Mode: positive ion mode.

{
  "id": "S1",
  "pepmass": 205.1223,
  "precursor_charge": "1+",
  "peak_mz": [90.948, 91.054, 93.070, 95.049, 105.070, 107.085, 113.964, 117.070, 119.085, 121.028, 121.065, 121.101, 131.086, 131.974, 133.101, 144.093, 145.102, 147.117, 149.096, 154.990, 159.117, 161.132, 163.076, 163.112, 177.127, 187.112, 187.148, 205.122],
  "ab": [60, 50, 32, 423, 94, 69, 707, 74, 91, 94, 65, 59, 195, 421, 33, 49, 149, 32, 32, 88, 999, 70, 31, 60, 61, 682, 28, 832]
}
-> Fragments with one fitting formula: 163.112 C11H15O+, 161.132 C12H17+, 131.086 C10H11+, 121.101 C9H13+, 121.065 C8H9O+, 119.085 C9H11+, 117.070 C9H9+, 107.085 C8H11+, 105.070 C8H9+, 95.049 C6H7O+. Retention time: 569 s.

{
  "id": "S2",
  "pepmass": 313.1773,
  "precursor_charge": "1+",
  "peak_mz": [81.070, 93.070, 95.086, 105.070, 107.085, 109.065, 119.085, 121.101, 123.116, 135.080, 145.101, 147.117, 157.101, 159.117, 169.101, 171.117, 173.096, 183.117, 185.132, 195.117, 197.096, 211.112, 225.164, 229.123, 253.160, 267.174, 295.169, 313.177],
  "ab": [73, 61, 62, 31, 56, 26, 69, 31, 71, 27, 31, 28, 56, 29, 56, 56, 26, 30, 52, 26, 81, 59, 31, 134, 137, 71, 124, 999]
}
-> Fragments with one fitting formula: 173.096 C12H13O+, 171.117 C13H15+, 147.117 C11H15+, 135.080 C9H11O+, 121.101 C9H13+, 119.085 C9H11+, 109.065 C7H9O+, 107.085 C8H11+, 105.070 C8H9+, 95.086 C7H11+, 93.070 C7H9+, 81.070 C6H9+. Retention time: 569 s.

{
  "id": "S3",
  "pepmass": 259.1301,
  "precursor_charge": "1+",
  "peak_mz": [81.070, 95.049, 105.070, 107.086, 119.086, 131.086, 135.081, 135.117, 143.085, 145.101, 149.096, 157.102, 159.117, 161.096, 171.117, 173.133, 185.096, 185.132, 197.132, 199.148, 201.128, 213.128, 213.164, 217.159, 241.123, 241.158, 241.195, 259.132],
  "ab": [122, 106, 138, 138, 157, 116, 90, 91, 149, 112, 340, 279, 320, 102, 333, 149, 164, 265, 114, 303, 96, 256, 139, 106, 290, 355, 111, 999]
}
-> Fragments with one fitting formula: 173.133 C13H17+, 149.096 C10H13O+, 135.117 C10H15+, 135.081 C9H11O+, 131.086 C10H11+, 119.086 C9H11+, 107.086 C8H11+, 105.070 C8H9+, 95.049 C6H7O+, 81.070 C6H9+. Retention time: 569 s.

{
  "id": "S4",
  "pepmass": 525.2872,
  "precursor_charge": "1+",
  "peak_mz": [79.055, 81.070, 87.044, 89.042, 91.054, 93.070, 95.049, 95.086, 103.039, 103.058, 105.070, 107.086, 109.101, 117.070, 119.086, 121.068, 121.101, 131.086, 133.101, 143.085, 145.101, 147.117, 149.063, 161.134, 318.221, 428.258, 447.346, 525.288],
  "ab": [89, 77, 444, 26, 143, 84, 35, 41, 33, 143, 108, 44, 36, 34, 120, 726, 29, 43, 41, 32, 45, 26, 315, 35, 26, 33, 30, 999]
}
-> Fragments with one fitting formula: 119.086 C9H11+, 109.101 C8H13+, 107.086 C8H11+, 105.070 C8H9+, 95.086 C7H11+, 93.070 C7H9+, 91.054 C7H7+, 87.044 C4H7O2+, 81.070 C6H9+, 79.055 C6H7+. Possible markers: 91.054 (benzyl or tropylium). Retention time: 569 s.

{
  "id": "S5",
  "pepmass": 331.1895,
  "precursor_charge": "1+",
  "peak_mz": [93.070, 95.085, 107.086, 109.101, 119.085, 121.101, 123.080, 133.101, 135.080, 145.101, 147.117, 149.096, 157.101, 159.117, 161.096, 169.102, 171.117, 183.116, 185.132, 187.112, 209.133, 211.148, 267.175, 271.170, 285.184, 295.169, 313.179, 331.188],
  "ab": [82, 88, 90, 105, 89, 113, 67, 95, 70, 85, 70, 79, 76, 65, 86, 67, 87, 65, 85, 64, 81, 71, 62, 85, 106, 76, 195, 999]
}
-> Fragments with one fitting formula: 171.117 C13H15+, 169.102 C13H13+, 149.096 C10H13O+, 135.080 C9H11O+, 123.080 C8H11O+, 121.101 C9H13+, 119.085 C9H11+, 109.101 C8H13+, 107.086 C8H11+, 95.085 C7H11+, 93.070 C7H9+. Retention time: 570 s.

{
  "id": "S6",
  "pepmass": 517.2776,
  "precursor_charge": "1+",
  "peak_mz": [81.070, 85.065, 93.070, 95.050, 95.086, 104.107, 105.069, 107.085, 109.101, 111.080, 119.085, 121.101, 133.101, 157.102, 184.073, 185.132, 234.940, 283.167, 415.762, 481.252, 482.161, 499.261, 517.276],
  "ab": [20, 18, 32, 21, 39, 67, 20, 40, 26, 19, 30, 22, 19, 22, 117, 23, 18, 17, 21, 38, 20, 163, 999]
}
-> Fragments with one fitting formula: 121.101 C9H13+, 109.101 C8H13+, 107.085 C8H11+, 104.107 C5H14NO+, 95.086 C7H11+, 95.050 C6H7O+, 93.070 C7H9+, 85.065 C5H9O+, 81.070 C6H9+. Possible markers: 104.107 (choline). Retention time: 572 s.

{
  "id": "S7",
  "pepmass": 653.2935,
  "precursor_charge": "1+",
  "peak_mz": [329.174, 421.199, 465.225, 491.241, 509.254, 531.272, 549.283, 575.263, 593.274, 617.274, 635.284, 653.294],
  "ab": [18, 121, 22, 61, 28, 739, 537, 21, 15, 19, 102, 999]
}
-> No annotation. Retention time: 574 s.

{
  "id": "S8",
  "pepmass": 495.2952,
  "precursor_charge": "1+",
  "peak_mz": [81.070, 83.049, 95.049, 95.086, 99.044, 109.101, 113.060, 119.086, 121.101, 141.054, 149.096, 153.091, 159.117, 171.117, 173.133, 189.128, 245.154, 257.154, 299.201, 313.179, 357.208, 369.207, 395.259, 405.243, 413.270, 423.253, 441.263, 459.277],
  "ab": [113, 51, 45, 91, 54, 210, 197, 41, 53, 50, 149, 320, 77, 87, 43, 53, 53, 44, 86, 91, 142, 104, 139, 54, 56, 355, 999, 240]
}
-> Fragments with one fitting formula: 171.117 C13H15+, 153.091 C9H13O2+, 149.096 C10H13O+, 121.101 C9H13+, 113.060 C6H9O2+, 109.101 C8H13+, 99.044 C5H7O2+, 95.086 C7H11+, 83.049 C5H7O+, 81.070 C6H9+. Retention time: 575 s.

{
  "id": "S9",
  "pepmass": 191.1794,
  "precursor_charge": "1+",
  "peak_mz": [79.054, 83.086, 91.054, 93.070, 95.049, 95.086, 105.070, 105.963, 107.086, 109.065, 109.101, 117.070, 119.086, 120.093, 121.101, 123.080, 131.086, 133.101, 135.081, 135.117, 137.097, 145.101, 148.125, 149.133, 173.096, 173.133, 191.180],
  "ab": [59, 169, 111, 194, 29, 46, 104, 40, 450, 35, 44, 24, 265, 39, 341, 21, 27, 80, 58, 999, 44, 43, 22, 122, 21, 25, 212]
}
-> Fragments with one fitting formula: 149.133 C11H17+, 135.117 C10H15+, 121.101 C9H13+, 119.086 C9H11+, 107.086 C8H11+, 105.070 C8H9+, 93.070 C7H9+, 91.054 C7H7+, 83.086 C6H11+, 79.054 C6H7+. Retention time: 576 s.

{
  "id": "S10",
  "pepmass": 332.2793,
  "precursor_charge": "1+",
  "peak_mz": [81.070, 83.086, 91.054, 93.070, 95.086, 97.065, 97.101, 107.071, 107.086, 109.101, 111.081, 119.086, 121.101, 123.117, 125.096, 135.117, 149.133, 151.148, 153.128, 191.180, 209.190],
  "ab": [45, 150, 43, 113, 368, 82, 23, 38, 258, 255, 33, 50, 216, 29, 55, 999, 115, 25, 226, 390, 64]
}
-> Fragments with one fitting formula: 125.096 C8H13O+, 121.101 C9H13+, 109.101 C8H13+, 107.086 C8H11+, 97.065 C6H9O+, 95.086 C7H11+, 93.070 C7H9+, 83.086 C6H11+. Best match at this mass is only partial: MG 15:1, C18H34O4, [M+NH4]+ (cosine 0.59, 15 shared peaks). Retention time: 576 s.

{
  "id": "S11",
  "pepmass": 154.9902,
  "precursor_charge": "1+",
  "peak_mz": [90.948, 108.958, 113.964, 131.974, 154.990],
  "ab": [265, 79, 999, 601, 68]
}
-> Reads as inorganic or metal-containing ion. Estimated probability 0.80. Retention time: 577 s.

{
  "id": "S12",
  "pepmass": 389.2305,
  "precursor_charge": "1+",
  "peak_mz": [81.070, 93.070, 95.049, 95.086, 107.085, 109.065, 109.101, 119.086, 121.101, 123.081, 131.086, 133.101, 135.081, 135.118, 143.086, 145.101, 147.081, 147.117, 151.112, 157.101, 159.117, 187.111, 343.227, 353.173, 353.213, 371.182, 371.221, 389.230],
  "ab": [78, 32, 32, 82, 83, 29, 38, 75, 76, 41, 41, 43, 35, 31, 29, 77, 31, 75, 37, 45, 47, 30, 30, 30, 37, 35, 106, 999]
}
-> Fragments with one fitting formula: 151.112 C10H15O+, 147.117 C11H15+, 143.086 C11H11+, 135.081 C9H11O+, 131.086 C10H11+, 123.081 C8H11O+, 121.101 C9H13+, 119.086 C9H11+, 109.101 C8H13+, 109.065 C7H9O+, 107.085 C8H11+, 95.086 C7H11+, 95.049 C6H7O+, 93.070 C7H9+, 81.070 C6H9+. Retention time: 578 s.

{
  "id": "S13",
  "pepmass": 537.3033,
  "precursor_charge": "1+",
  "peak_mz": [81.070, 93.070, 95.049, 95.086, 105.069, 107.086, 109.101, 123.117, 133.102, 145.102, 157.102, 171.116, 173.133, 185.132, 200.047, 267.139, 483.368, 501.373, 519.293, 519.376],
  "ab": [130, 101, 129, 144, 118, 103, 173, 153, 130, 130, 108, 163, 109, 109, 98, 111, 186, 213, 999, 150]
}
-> Fragments with one fitting formula: 173.133 C13H17+, 123.117 C9H15+, 109.101 C8H13+, 107.086 C8H11+, 95.086 C7H11+, 95.049 C6H7O+, 93.070 C7H9+, 81.070 C6H9+. Retention time: 579 s.

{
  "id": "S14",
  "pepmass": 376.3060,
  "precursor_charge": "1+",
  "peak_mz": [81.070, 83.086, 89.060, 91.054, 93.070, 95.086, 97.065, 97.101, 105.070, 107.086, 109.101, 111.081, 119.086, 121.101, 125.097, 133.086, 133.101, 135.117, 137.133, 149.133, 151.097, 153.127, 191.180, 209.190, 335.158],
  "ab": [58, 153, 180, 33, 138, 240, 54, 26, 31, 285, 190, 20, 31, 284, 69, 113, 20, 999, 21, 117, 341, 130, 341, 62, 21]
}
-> Fragments with one fitting formula: 153.127 C10H17O+, 151.097 C6H15O4+, 149.133 C11H17+, 135.117 C10H15+, 125.097 C8H13O+, 121.101 C9H13+, 109.101 C8H13+, 107.086 C8H11+, 97.065 C6H9O+, 95.086 C7H11+, 93.070 C7H9+, 89.060 C4H9O2+, 83.086 C6H11+, 81.070 C6H9+. Possible markers: 89.060 (polyethylene glycol unit). Retention time: 580 s.

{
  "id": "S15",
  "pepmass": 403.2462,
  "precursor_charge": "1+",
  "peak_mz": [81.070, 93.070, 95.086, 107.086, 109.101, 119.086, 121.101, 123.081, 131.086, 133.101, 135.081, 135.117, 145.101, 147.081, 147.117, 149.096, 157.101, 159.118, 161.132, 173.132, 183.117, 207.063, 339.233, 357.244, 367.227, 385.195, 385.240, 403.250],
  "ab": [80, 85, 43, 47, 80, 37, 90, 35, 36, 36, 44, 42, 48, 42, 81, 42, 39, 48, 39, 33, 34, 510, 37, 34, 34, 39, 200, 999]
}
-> Fragments with one fitting formula: 149.096 C10H13O+, 147.117 C11H15+, 135.117 C10H15+, 135.081 C9H11O+, 131.086 C10H11+, 123.081 C8H11O+, 121.101 C9H13+, 119.086 C9H11+, 109.101 C8H13+, 107.086 C8H11+, 95.086 C7H11+, 93.070 C7H9+, 81.070 C6H9+. Retention time: 580 s.

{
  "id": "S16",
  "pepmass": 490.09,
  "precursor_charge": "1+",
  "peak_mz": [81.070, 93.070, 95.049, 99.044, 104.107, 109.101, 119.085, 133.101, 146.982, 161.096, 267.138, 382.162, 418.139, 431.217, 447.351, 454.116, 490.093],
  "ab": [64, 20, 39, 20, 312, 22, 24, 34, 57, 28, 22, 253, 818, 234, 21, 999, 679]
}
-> Fragments with one fitting formula: 104.107 C5H14NO+, 81.070 C6H9+. Possible markers: 104.107 (choline). Retention time: 581 s.

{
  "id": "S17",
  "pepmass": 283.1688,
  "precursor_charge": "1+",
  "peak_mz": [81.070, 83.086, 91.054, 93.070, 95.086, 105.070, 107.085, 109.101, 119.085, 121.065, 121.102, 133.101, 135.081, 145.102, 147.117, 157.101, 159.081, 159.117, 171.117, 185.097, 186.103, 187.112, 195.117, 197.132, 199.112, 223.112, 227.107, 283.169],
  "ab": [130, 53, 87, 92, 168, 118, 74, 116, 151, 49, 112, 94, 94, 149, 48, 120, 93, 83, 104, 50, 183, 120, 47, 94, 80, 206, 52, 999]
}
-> Fragments with one fitting formula: 171.117 C13H15+, 147.117 C11H15+, 135.081 C9H11O+, 121.102 C9H13+, 121.065 C8H9O+, 119.085 C9H11+, 109.101 C8H13+, 107.085 C8H11+, 105.070 C8H9+, 95.086 C7H11+, 93.070 C7H9+, 91.054 C7H7+, 83.086 C6H11+, 81.070 C6H9+. Possible markers: 91.054 (benzyl or tropylium). Retention time: 583 s.

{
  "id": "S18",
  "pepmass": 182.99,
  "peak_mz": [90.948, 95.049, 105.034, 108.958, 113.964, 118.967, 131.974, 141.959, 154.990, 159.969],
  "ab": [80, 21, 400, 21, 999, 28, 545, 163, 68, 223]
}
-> Reads as inorganic or metal-containing ion. Estimated probability 0.80. Retention time: 584 s.

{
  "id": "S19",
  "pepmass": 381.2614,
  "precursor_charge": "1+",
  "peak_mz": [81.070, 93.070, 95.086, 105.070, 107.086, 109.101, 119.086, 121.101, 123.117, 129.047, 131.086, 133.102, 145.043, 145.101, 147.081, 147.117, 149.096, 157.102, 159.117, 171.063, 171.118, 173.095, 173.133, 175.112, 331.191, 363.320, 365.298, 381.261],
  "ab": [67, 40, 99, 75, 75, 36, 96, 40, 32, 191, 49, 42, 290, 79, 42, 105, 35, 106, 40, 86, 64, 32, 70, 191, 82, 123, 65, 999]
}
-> Fragments with one fitting formula: 173.133 C13H17+, 149.096 C10H13O+, 147.117 C11H15+, 123.117 C9H15+, 121.101 C9H13+, 119.086 C9H11+, 109.101 C8H13+, 107.086 C8H11+, 105.070 C8H9+, 95.086 C7H11+, 93.070 C7H9+, 81.070 C6H9+. Retention time: 584 s.

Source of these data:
Source given for the study: environmental samples
Mass spectrometer: Q Exactive
Study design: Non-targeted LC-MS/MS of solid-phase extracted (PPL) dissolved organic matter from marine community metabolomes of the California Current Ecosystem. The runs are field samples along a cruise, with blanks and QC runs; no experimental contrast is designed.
Latitude and longitude as deposited: 34.85 N, 121.49 W
Method: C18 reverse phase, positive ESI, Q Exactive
Material: seawater dissolved organic matter
Extract: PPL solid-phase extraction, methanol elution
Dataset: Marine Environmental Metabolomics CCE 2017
